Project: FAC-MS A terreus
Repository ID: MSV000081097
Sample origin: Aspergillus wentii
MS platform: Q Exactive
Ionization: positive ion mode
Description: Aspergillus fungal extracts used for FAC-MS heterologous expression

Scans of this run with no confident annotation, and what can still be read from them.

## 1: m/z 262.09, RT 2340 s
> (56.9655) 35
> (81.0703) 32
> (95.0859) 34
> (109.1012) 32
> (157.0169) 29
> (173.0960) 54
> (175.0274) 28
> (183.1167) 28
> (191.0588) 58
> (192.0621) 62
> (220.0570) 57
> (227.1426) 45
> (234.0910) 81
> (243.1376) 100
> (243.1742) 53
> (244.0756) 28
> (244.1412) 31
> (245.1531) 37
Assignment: By mass alone: 109.1012 C8H13+, 95.0859 C7H11+.

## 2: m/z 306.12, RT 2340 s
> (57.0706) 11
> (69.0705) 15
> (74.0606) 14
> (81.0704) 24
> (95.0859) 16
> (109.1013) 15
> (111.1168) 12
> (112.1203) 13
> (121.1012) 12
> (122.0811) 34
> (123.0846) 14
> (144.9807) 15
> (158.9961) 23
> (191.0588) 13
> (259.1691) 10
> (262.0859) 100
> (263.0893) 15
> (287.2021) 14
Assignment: By mass alone: 122.0811 C4H12NO3+, 111.1168 C8H15+, 109.1013 C8H13+.

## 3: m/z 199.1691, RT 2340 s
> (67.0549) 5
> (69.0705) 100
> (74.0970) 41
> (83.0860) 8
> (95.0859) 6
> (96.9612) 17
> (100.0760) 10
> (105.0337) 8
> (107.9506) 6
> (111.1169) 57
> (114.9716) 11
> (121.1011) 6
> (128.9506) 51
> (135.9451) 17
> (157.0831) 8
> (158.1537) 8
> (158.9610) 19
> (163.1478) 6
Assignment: By mass alone: 158.1537 C9H20NO+, 111.1169 C8H15+, 95.0859 C7H11+.

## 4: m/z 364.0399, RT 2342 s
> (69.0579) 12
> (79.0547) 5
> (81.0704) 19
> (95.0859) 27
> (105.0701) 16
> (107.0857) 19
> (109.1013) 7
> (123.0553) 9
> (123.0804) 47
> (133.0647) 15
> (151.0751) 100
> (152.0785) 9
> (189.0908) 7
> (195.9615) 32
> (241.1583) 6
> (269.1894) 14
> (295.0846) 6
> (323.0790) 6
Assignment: By mass alone: 151.0751 C9H11O2+, 123.0804 C8H11O+, 123.0553 C6H7N2O+, 109.1013 C8H13+, 107.0857 C8H11+, 105.0701 C8H9+, 95.0859 C7H11+.

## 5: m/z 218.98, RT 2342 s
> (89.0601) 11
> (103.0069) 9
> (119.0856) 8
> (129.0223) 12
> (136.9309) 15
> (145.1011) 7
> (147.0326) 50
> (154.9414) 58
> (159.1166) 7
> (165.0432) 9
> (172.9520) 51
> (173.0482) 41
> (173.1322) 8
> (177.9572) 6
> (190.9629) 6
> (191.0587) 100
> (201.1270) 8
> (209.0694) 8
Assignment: Unassigned.

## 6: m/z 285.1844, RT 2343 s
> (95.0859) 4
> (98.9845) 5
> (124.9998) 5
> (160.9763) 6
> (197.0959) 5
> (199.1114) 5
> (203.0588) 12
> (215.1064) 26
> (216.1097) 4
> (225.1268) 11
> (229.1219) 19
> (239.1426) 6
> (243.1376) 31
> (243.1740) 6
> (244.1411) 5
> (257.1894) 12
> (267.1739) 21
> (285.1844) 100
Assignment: By mass alone: 95.0859 C7H11+.

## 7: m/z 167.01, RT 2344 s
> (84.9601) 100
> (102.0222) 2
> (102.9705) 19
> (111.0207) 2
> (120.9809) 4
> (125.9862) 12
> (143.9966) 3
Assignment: Likely calcium adduct ion: CaC3H8N2O2Na+.

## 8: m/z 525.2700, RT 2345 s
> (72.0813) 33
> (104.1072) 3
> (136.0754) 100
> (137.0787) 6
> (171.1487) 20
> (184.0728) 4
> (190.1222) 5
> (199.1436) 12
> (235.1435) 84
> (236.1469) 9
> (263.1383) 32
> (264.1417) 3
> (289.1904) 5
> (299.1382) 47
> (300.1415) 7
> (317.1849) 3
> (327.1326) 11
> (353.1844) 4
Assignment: By mass alone: 171.1487 C9H19N2O+, 136.0754 C8H10NO+.

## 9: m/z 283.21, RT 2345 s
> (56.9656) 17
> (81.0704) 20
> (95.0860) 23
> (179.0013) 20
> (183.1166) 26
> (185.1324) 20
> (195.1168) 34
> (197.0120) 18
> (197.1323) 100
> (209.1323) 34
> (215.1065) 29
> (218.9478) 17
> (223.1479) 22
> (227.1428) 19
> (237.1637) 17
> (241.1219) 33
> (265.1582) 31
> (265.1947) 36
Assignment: No confident match or formula.

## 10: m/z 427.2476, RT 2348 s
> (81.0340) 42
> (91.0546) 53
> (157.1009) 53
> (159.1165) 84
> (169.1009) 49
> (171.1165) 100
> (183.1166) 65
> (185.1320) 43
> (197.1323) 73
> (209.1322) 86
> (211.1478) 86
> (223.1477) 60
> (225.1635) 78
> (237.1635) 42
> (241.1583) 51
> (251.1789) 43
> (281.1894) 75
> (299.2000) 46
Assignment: By mass alone: 171.1165 C13H15+, 169.1009 C13H13+, 159.1165 C12H15+, 157.1009 C12H13+, 91.0546 C7H7+.

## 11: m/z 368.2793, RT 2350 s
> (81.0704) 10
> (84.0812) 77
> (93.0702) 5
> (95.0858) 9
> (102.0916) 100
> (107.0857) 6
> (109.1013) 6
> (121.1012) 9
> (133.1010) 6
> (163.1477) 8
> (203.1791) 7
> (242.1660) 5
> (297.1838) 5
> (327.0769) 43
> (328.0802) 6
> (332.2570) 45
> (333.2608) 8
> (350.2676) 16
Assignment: By mass alone: 163.1477 C12H19+, 133.1010 C10H13+, 109.1013 C8H13+, 107.0857 C8H11+, 102.0916 C5H12NO+, 95.0858 C7H11+.

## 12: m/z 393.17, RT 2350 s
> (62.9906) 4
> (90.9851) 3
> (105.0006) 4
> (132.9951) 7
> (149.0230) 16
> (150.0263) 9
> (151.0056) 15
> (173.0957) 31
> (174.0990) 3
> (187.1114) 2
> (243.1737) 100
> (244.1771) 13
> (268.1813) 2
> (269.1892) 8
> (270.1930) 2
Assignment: Unknown.

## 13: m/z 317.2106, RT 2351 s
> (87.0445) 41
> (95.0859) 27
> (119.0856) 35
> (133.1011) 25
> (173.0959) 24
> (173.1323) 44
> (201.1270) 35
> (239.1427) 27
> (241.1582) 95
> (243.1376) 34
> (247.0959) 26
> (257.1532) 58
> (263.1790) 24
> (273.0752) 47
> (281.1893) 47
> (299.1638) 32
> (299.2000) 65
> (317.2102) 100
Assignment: By mass alone: 173.1323 C13H17+, 133.1011 C10H13+, 119.0856 C9H11+, 95.0859 C7H11+.

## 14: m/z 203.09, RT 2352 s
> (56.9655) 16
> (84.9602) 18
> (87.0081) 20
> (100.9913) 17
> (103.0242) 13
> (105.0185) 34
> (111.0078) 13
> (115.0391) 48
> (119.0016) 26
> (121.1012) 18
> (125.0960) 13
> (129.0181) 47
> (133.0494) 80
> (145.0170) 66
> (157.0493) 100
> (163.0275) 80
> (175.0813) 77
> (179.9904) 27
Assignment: By mass alone: 157.0493 C7H9O4+, 133.0494 C5H9O4+, 129.0181 C5H5O4+, 125.0960 C8H13O+, 115.0391 C5H7O3+, 105.0185 C3H5O4+.

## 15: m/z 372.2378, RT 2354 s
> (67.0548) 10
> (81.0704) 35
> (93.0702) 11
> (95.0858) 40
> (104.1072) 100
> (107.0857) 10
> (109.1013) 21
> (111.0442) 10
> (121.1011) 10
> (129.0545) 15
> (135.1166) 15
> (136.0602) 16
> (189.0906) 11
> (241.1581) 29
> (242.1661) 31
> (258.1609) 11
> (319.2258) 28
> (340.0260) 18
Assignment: By mass alone: 135.1166 C10H15+, 129.0545 C6H9O3+, 111.0442 C6H7O2+, 109.1013 C8H13+, 107.0857 C8H11+, 104.1072 C5H14NO+, 95.0858 C7H11+, 93.0702 C7H9+.
